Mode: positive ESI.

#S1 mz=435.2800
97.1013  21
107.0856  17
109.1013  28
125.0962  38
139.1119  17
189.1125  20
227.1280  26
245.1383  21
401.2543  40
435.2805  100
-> Low-mass fragments fit 109.1013 C8H13+, 107.0856 C8H11+, 97.1013 C7H13+. Retention 186 s.

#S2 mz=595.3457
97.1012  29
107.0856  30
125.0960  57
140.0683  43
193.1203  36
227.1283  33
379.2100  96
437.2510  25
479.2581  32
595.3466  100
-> C30H52NaO10+; most likely C30H52O10 as [M+Na]+. No structure assigned. This scan alone may not settle the call. Retention 186 s.
Peak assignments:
  97.1012 = C7H13+
  107.0856 = C8H11+
  125.0960 = C8H13O+
  193.1203 = C10H18NaO2+
  227.1283 = C12H19O4+
  595.3466 = C30H52NaO10+ precursor

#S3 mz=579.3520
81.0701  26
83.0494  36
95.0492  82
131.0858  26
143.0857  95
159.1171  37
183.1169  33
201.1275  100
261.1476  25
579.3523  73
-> Low-mass fragments fit 159.1171 C12H15+, 143.0857 C11H11+, 131.0858 C10H11+, 81.0701 C6H9+. Ranked ion formulas (unconfirmed): C32H51O9+ (89% of fragment height). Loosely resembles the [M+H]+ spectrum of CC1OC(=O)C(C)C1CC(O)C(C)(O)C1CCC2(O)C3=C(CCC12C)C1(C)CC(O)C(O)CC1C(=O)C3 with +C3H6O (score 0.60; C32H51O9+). Retention 188 s.

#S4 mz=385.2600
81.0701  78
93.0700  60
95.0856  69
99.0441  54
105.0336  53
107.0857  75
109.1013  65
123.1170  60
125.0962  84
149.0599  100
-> Ion formula probably C21H37O6+. Retention 193 s.
Peak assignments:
  81.0701 = C6H9+
  93.0700 = C7H9+
  95.0856 = C7H11+
  99.0441 = C5H7O2+
  105.0336 = C7H5O+
  107.0857 = C8H11+
  109.1013 = C8H13+
  123.1170 = C9H15+
  125.0962 = C8H13O+
  149.0599 = C9H9O2+

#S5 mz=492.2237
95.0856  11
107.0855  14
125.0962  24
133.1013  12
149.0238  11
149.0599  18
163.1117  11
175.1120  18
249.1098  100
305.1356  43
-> Ion formula probably C25H34NO9+. This scan alone may not settle the call. Retention 195 s.

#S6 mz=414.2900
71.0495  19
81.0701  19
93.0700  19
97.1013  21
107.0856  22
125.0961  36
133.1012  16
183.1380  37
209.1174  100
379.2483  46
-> Low-mass fragments fit 133.1012 C10H13+, 107.0856 C8H11+, 97.1013 C7H13+, 93.0700 C7H9+, 81.0701 C6H9+. Retention 195 s.

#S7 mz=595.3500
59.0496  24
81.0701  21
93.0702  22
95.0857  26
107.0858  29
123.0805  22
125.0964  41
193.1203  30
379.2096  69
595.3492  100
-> Low-mass fragments fit 107.0858 C8H11+, 95.0857 C7H11+, 93.0702 C7H9+, 81.0701 C6H9+, 59.0496 C3H7O+. Retention 198 s.

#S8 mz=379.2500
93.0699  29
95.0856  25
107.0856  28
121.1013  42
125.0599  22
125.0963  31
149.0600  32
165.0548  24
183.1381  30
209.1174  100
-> C22H35O5+; most likely C22H34O5 as [M+H]+. No structure assigned. Retention 198 s.
Peak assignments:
  93.0699 = C7H9+
  95.0856 = C7H11+
  107.0856 = C8H11+
  121.1013 = C9H13+
  125.0599 = C7H9O2+
  125.0963 = C8H13O+
  149.0600 = C9H9O2+
  165.0548 = C9H9O3+
  183.1381 = C11H19O2+
  209.1174 = C12H17O3+

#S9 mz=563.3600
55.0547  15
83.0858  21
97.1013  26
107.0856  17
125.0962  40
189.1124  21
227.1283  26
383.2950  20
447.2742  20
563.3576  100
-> Mass differences fit C6H12O6 to 383.2950. Low-mass fragments fit 107.0856 C8H11+, 97.1013 C7H13+, 83.0858 C6H11+, 55.0547 C4H7+. Ranked ion formulas (unconfirmed): C32H51O8+ (92% of fragment height). Retention 204 s.

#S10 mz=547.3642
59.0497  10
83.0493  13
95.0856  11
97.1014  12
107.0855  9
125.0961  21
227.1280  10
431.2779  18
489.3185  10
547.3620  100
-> Ion formula probably C30H52NaO7+. The call may need more than this one scan. Retention 216 s.
Peak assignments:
  59.0497 = C3H7O+
  83.0493 = C5H7O+
  95.0856 = C7H11+
  97.1014 = C7H13+
  107.0855 = C8H11+
  125.0961 = C8H13O+
  227.1280 = C12H19O4+
  431.2779 = C24H40NaO5+
  547.3620 = C30H52NaO7+ precursor

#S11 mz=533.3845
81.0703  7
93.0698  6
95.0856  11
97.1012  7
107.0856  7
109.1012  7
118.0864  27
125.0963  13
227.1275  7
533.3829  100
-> Ion formula probably C32H53O6+. This ion alone may not settle the call. Retention 217 s.
Peak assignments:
  81.0703 = C6H9+
  93.0698 = C7H9+
  95.0856 = C7H11+
  97.1012 = C7H13+
  107.0856 = C8H11+
  109.1012 = C8H13+
  125.0963 = C8H13O+
  227.1275 = C12H19O4+
  533.3829 = C32H53O6+ precursor

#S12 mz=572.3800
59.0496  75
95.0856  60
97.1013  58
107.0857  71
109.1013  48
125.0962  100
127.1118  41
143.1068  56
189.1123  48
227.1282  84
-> C30H54NO9+; most likely C30H50O9 as [M+NH4]+. No structure assigned. This scan alone may not settle the call. Retention 217 s.
Peak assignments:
  59.0496 = C3H7O+
  95.0856 = C7H11+
  97.1013 = C7H13+
  107.0857 = C8H11+
  109.1013 = C8H13+
  125.0962 = C8H13O+
  127.1118 = C8H15O+
  143.1068 = C8H15O2+
  189.1123 = C9H17O4+
  227.1282 = C12H19O4+

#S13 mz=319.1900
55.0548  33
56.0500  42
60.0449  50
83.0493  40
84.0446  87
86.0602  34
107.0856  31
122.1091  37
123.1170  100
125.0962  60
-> Ion formula probably C19H27O4+. This scan alone may not settle the call. Retention 220 s.
Peak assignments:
  55.0548 = C4H7+
  83.0493 = C5H7O+
  107.0856 = C8H11+
  123.1170 = C9H15+
  125.0962 = C8H13O+
Structure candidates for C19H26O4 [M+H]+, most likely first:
  CC(C)=CCCC(C)=CCC(C=O)=CCCC1=CC(=O)OC1O 10%
  none of these 90%

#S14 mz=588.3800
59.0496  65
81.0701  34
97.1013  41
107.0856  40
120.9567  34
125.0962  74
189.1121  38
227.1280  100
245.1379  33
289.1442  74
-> Low-mass fragments fit 107.0856 C8H11+, 97.1013 C7H13+, 81.0701 C6H9+, 59.0496 C3H7O+. Ranked ion formulas (unconfirmed): C34H55NO5P+ (100% of fragment height). Retention 224 s.

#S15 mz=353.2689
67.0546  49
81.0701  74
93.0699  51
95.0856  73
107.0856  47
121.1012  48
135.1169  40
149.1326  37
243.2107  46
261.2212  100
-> A weak lead: MG 18:3, C21H36O4, [M+H]+. Retention 231 s.
Peak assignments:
  67.0546 = C5H7+
  81.0701 = C6H9+
  93.0699 = C7H9+
  95.0856 = C7H11+
  107.0856 = C8H11+
  121.1012 = C9H13+
  135.1169 = C10H15+
  149.1326 = C11H17+
  243.2107 = C18H27+
  261.2212 = C18H29O+ (loss of C3H8O3)

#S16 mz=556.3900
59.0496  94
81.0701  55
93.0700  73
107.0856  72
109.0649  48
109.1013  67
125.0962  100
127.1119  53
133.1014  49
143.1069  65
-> Low-mass fragments fit 133.1014 C10H13+, 109.1013 C8H13+, 107.0856 C8H11+, 93.0700 C7H9+, 81.0701 C6H9+, 59.0496 C3H7O+. Retention 234 s.

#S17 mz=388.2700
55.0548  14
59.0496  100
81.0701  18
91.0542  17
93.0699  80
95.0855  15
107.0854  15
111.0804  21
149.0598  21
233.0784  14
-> C20H38NO6+; most likely C20H34O6 as [M+NH4]+. No structure assigned. Retention 235 s.
Peak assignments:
  55.0548 = C4H7+
  59.0496 = C3H7O+
  81.0701 = C6H9+
  91.0542 = C7H7+
  93.0699 = C7H9+
  95.0855 = C7H11+
  107.0854 = C8H11+
  111.0804 = C7H11O+
  149.0598 = C9H9O2+

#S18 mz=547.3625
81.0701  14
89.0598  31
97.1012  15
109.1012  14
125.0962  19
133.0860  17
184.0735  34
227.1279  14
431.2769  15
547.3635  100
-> Low-mass fragments fit 109.1012 C8H13+, 97.1012 C7H13+, 89.0598 C4H9O2+, 81.0701 C6H9+. Possible markers: 89.0598 (polyethylene glycol unit). Retention 238 s.

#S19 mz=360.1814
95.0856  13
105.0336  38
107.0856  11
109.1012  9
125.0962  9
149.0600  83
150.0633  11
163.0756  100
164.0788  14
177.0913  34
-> Ion formula probably C20H26NO5+. Retention 239 s.
Peak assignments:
  95.0856 = C7H11+
  105.0336 = C7H5O+
  107.0856 = C8H11+
  109.1012 = C8H13+
  125.0962 = C8H13O+
  149.0600 = C9H9O2+
  163.0756 = C10H11O2+
  177.0913 = C11H13O2+

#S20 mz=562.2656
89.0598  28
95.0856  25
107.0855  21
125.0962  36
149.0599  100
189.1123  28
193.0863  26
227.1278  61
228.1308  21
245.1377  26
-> Ion formula probably C29H40NO10+. Retention 242 s.
Peak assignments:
  89.0598 = C4H9O2+
  95.0856 = C7H11+
  107.0855 = C8H11+
  125.0962 = C8H13O+
  149.0599 = C9H9O2+
  189.1123 = C9H17O4+
  193.0863 = C11H13O3+
  227.1278 = C12H19O4+
  245.1377 = C12H21O5+

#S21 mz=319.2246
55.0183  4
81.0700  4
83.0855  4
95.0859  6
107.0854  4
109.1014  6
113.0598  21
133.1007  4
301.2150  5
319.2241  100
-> Mass differences fit H2O to 301.2150. Ranked ion formulas (unconfirmed): C20H31O3+ (100% of fragment height); C18H32NaO3+ (100% of fragment height). Assuming C20H31O3+: peaks explained: 301.2150 C20H29O2+, 133.1007 C10H13+, 113.0598 C6H9O2+, 109.1014 C8H13+, 107.0854 C8H11+, 95.0859 C7H11+, 83.0855 C6H11+, 81.0700 C6H9+, 55.0183 C3H3O+. Retention 245 s.

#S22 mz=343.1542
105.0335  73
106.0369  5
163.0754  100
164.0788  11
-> Tentatively Di(propylene glycol) dibenzoate, CC(COCC(C)OC(=O)c1ccccc1)OC(=O)c1ccccc1 (C20H22O5, [M+H]+). Class: Benzene and substituted derivatives. Retention 257 s.
Peak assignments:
  105.0335 = C7H5O+
  163.0754 = C10H11O2+
Structure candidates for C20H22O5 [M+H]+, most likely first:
  Di(propylene glycol) dibenzoate, CC(COCC(C)OC(=O)c1ccccc1)OC(=O)c1ccccc1 61%
  2-(2-benzoyloxypropoxy)propyl benzoate, CC(COC(=O)c1ccccc1)OCC(C)OC(=O)c1ccccc1 11%
  3-(3-benzoyloxypropoxy)propyl benzoate, O=C(OCCCOCCCOC(=O)c1ccccc1)c1ccccc1 10%
  2-(1-benzoyloxypropan-2-yloxy)propyl benzoate, CC(COC(=O)c1ccccc1)OC(C)COC(=O)c1ccccc1 9%
  none of these 9%

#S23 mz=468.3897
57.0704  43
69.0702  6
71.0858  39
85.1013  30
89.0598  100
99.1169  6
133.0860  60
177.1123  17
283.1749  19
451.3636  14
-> Tentatively Hexaethylene glycol monododecyl ether, CCCCCCCCCCCCOCCOCCOCCOCCOCCOCCO or a related isomer (C24H50O7, [M+NH4]+). Class: Organooxygen compounds. Retention 264 s.
Peak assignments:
  57.0704 = C4H9+
  69.0702 = C5H9+
  71.0858 = C5H11+
  85.1013 = C6H13+
  99.1169 = C7H15+
  283.1749 = C12H27O7+
  451.3636 = C24H51O7+ (loss of NH3)
Structure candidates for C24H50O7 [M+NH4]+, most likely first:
  Hexaethylene glycol monododecyl ether, CCCCCCCCCCCCOCCOCCOCCOCCOCCOCCO 57%
  none of these 43%

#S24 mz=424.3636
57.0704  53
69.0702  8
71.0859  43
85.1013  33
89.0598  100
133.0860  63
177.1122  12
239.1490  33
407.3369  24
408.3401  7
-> Tentatively Laureth-5, CCCCCCCCCCCCOCCOCCOCCOCCOCCO or a related isomer (C22H46O6, [M+NH4]+). Class: Organooxygen compounds. Retention 265 s.
Peak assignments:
  57.0704 = C4H9+
  69.0702 = C5H9+
  71.0859 = C5H11+
  85.1013 = C6H13+
  239.1490 = C10H23O6+
  407.3369 = C22H47O6+ (loss of NH3)
Structure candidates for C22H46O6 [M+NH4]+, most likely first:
  Laureth-5, CCCCCCCCCCCCOCCOCCOCCOCCOCCO 68%
  CCCCCC(C)CCCCCOCCOCCOCCOCCOCCO 7%
  CCCCCCCCC(C)CCOCCOCCOCCOCCOCCO 6%
  CCCCCCC(C)CCCCOCCOCCOCCOCCOCCO 3%
  none of these 16%

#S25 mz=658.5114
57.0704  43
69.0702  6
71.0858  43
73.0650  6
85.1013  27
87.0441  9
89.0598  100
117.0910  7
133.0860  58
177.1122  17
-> Tentatively C13-Alcohol-10-ethoxylate, CCCCCCCCCCCCCOCCOCCOCCOCCOCCOCCOCCOCCOCCOCCO or a related isomer (C33H68O11, [M+NH4]+). Class: Organooxygen compounds. Retention 269 s.
Peak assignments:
  57.0704 = C4H9+
  69.0702 = C5H9+
  71.0858 = C5H11+
  73.0650 = C4H9O+
  85.1013 = C6H13+
  87.0441 = C4H7O2+
  89.0598 = C4H9O2+
  117.0910 = C6H13O2+
  133.0860 = C6H13O3+
  177.1122 = C8H17O4+
Structure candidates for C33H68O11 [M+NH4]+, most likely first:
  C13-Alcohol-10-ethoxylate, CCCCCCCCCCCCCOCCOCCOCCOCCOCCOCCOCCOCCOCCOCCO 38%
  CC(C)CCCCCCCCCCOCCOCCOCCOCCOCCOCCOCCOCCOCCOCCO 4%
  none of these 58%

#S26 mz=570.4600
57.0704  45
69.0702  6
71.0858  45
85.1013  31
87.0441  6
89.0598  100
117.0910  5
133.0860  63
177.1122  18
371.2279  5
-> Tentatively CCCCCCCCCCCCCOCCOCCOCCOCCOCCOCCOCCOCCO or a related isomer (C29H60O9, [M+NH4]+). Class: Organooxygen compounds. Retention 270 s.
Peak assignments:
  57.0704 = C4H9+
  69.0702 = C5H9+
  71.0858 = C5H11+
  85.1013 = C6H13+
  87.0441 = C4H7O2+
  89.0598 = C4H9O2+
  117.0910 = C6H13O2+
  133.0860 = C6H13O3+
  177.1122 = C8H17O4+
  371.2279 = C16H35O9+
Structure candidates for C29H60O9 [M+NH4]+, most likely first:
  CCCCCCCCCCCCCOCCOCCOCCOCCOCCOCCOCCOCCO 41%
  CC(C)CCCCCCCCCCOCCOCCOCCOCCOCCOCCOCCOCCO 10%
  none of these 49%

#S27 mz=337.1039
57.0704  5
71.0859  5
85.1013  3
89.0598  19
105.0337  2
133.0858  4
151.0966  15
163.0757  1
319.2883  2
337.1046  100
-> Ion formula probably C18H18NaO5+. The call may need more than this one scan. Retention 272 s.
Peak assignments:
  57.0704 = C4H9+
  71.0859 = C5H11+
  85.1013 = C6H13+
  105.0337 = C7H5O+
  163.0757 = C10H11O2+
  337.1046 = C18H18NaO5+ precursor

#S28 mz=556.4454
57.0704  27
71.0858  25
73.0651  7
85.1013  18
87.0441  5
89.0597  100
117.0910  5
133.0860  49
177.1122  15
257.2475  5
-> Likely Octaethylene glycol monododecyl ether, CCCCCCCCCCCCOCCOCCOCCOCCOCCOCCOCCOCCO or a close isomer (C28H58O9, [M+NH4]+). Class: Organooxygen compounds. Retention 274 s.
Peak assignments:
  57.0704 = C4H9+
  71.0858 = C5H11+
  73.0651 = C4H9O+
  85.1013 = C6H13+
  87.0441 = C4H7O2+
  89.0597 = C4H9O2+
  117.0910 = C6H13O2+
  133.0860 = C6H13O3+
  177.1122 = C8H17O4+
  257.2475 = C16H33O2+
Structure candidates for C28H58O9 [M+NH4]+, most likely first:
  Octaethylene glycol monododecyl ether, CCCCCCCCCCCCOCCOCCOCCOCCOCCOCCOCCOCCO 74%
  none of these 26%

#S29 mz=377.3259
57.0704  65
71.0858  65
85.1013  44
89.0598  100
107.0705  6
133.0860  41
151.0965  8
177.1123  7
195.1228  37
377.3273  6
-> Tentatively 2-[2-[2-(2-tridecoxyethoxy)ethoxy]ethoxy]ethanol, CCCCCCCCCCCCCOCCOCCOCCOCCO or a related isomer (C21H44O5, [M+H]+). Class: Organooxygen compounds. Retention 276 s.
Peak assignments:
  57.0704 = C4H9+
  71.0858 = C5H11+
  85.1013 = C6H13+
  107.0705 = C4H11O3+
  151.0965 = C6H15O4+
  195.1228 = C8H19O5+
  377.3273 = C21H45O5+ precursor
Structure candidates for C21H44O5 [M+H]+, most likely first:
  2-[2-[2-(2-tridecoxyethoxy)ethoxy]ethoxy]ethanol, CCCCCCCCCCCCCOCCOCCOCCOCCO 58%
  none of these 42%

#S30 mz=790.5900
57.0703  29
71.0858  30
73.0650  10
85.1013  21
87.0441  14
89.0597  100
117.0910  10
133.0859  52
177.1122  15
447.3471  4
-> C39H84NO14+; most likely C39H80O14 as [M+NH4]+. No structure assigned. Class: Organooxygen compounds. Retention 279 s.
Peak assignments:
  57.0703 = C4H9+
  71.0858 = C5H11+
  73.0650 = C4H9O+
  85.1013 = C6H13+
  87.0441 = C4H7O2+
  89.0597 = C4H9O2+
  117.0910 = C6H13O2+
  133.0859 = C6H13O3+
  177.1122 = C8H17O4+
Structure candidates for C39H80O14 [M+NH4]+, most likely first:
  CCCCCCCCCCCCCOCCOCCOCCOCCOCCOCCOCCOCCOCCOCCOCCOCCOCCO 26%
  CC(C)CCCCCCCCCCOCCOCCOCCOCCOCCOCCOCCOCCOCCOCCOCCOCCOCCO 5%
  none of these 69%

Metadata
Species: Homo sapiens
Instrument: Q Exactive
Method: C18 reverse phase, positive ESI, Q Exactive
Extract: ethanol-water (9:1)
Time: day 5
Material: oral cavity swab
Tags: SEED, untargeted metabolomics, fecal
